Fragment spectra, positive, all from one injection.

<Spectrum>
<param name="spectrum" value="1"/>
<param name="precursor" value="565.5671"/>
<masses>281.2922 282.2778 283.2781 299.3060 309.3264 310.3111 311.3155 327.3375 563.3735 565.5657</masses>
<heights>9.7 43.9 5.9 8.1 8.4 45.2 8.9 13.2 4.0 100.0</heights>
<annotation>"C18H37N2+" "C18H36NO+" "" "C18H39N2O+" "C20H41N2+" "" "" "C20H43N2O+" "" "C36H73N2O2+ (precursor)"</annotation>
</Spectrum>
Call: The ion is C36H73N2O2+. Class: Fatty Acyls. This scan alone may not settle the call. Confidence 0.98. Observed at 14.3 min.

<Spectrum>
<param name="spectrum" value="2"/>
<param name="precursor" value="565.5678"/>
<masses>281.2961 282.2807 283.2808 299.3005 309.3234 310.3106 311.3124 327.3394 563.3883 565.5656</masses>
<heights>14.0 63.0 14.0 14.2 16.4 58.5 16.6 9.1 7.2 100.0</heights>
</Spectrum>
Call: The ion is C36H73N2O2+. This scan alone may not settle the call. Observed at 14.3 min.

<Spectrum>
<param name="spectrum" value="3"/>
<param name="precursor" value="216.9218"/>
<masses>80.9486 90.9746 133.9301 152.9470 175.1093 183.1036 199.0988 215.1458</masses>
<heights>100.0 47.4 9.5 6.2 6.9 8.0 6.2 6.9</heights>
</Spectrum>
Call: Likely salt cluster ion: C2H2O4ClNa4+. Confidence 0.97. Observed at 14.3 min.

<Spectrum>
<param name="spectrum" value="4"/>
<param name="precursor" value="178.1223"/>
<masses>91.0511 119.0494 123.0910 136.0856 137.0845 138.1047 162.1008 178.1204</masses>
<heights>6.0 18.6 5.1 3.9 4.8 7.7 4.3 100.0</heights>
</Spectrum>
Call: The ion is C11H16NO+. This scan alone may not settle the call. Observed at 14.3 min.

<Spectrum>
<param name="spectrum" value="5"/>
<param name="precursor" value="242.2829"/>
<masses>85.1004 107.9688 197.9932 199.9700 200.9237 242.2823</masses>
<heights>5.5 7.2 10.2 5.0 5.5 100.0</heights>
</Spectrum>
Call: Best ion formula, uncertain: C16H36N+. Observed at 14.3 min.

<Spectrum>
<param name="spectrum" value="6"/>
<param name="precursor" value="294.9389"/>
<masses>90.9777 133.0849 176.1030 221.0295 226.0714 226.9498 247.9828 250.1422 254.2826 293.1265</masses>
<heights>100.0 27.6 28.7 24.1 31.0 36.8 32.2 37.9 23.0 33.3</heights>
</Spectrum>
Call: Reads as inorganic or metal-containing ion. This scan alone may not settle the call. Confidence 0.75. Observed at 14.4 min.

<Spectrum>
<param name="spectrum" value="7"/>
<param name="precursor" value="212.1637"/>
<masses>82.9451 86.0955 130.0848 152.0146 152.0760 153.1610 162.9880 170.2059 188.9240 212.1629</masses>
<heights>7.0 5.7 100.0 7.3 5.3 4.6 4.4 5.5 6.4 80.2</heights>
<annotation>"" "C5H12N+ loss of C7H10O2" "C6H12NO2+ loss of C6H10" "" "" "" "" "" "" "C12H22NO2+ (precursor)"</annotation>
</Spectrum>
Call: The ion is C12H22NO2+. This scan alone may not settle the call. Confidence 0.95. Observed at 14.4 min.
Structure candidates for C12H21NO2 [M+H]+, most likely first: 1-cyclohexylpiperidine-2-carboxylic acid, O=C(O)C1CCCCN1C1CCCCC1: 0.19; 1-(cyclohexylamino)cyclopentane-1-carboxylic acid, O=C(O)C1(NC2CCCCC2)CCCC1: 0.16; cyclohexyl piperidine-2-carboxylate, O=C(OC1CCCCC1)C1CCCCN1: 0.04; none of these: 0.61

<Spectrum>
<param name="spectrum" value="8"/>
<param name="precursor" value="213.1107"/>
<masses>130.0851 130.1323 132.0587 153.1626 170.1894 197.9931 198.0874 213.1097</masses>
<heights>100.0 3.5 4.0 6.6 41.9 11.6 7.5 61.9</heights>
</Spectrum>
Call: Unassigned. Observed at 14.4 min.

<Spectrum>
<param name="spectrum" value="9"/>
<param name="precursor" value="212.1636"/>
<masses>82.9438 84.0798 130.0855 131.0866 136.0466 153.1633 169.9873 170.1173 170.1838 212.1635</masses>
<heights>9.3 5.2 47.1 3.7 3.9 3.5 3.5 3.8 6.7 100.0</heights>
<annotation>"" "C5H10N+ loss of C7H12O2" "C6H12NO2+ loss of C6H10" "" "" "C11H21+ loss of CHNO2" "" "C9H16NO2+ loss of C3H6" "" "C12H22NO2+ (precursor)"</annotation>
</Spectrum>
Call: C12H22NO2+; most likely C12H21NO2 as [M+H]+. No structure assigned. This scan alone may not settle the call. Confidence 0.81. Observed at 14.4 min.
Structure candidates for C12H21NO2 [M+H]+, most likely first: 1-(cyclohexylamino)cyclopentane-1-carboxylic acid, O=C(O)C1(NC2CCCCC2)CCCC1: 0.13; cyclohexyl piperidine-2-carboxylate, O=C(OC1CCCCC1)C1CCCCN1: 0.04; cyclohexyl piperidine-1-carboxylate, O=C(OC1CCCCC1)N1CCCCC1: 0.03; none of these: 0.80

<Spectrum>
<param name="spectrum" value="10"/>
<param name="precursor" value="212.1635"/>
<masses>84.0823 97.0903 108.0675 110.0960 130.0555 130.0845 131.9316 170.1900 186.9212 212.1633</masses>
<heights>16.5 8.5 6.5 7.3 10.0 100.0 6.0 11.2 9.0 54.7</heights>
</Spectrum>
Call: The ion is C12H22NO2+. This scan alone may not settle the call. Observed at 14.4 min.

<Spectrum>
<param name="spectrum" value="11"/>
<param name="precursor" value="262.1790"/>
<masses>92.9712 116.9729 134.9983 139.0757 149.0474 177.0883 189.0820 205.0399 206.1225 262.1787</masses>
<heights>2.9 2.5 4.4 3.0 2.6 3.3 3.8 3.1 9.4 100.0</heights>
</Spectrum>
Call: Best ion formula, uncertain: C16H24NO2+. This scan alone may not settle the call. Observed at 14.6 min.

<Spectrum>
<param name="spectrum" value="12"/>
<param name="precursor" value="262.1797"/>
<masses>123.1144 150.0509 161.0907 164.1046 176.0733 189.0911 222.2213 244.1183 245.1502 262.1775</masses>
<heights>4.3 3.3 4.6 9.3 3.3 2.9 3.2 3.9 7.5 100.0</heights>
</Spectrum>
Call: The ion is C16H24NO2+. Observed at 14.6 min.

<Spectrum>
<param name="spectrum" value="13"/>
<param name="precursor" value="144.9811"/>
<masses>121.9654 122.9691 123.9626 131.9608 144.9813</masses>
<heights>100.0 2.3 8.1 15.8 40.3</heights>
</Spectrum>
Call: Reads as inorganic or metal-containing ion. Confidence 0.80. Observed at 14.6 min.

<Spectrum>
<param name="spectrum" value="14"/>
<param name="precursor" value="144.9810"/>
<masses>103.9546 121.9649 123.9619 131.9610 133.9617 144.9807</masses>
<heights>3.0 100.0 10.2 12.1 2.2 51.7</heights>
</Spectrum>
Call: Reads as inorganic or metal-containing ion. Confidence 0.80. Observed at 14.6 min.

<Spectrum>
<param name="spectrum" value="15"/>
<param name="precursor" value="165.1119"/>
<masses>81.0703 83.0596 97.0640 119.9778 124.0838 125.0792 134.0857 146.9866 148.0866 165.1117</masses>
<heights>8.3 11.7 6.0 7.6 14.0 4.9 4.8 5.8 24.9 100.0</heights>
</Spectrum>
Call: Best ion formula, uncertain: C6H14N4Na+. This spectrum alone may not be enough to confirm it. Observed at 14.6 min.

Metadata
Species: Mus musculus
Instrument: maXis
Sample metadata: health: autism spectrum disorder model
Dataset: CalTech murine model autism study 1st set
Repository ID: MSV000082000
